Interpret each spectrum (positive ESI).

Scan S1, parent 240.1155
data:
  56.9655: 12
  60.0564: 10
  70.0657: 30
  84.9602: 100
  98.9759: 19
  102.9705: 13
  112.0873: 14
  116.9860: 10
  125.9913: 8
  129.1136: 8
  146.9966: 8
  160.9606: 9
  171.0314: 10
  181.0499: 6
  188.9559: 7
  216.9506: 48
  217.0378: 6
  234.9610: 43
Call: Likely calcium adduct ion: CaC10H20N2O2+. Elutes at 0.3 min.

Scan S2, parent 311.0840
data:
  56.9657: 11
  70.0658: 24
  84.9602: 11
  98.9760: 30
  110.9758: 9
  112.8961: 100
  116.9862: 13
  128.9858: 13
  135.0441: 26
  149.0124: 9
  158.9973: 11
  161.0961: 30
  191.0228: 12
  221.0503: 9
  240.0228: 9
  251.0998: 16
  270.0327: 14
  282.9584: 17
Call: Likely calcium adduct ion: CaC10H23O6S+. Elutes at 0.3 min.

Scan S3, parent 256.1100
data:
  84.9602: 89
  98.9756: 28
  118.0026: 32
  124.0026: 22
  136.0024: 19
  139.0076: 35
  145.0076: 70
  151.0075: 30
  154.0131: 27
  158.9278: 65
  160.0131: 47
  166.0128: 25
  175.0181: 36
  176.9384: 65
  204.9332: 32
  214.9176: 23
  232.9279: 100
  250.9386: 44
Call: Likely inorganic or metal-containing ion. A better scan would help confirm this. Elutes at 0.3 min.

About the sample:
Source given for the study: chemicals
Mass spectrometer: Q Exactive Plus
Preparation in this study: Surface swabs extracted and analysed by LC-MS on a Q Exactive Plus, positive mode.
Material: surface swab
Setting: door handle
Method: positive mode, Q Exactive Plus
Door handle site: D
Study: 06242021-swab-project- -run-by
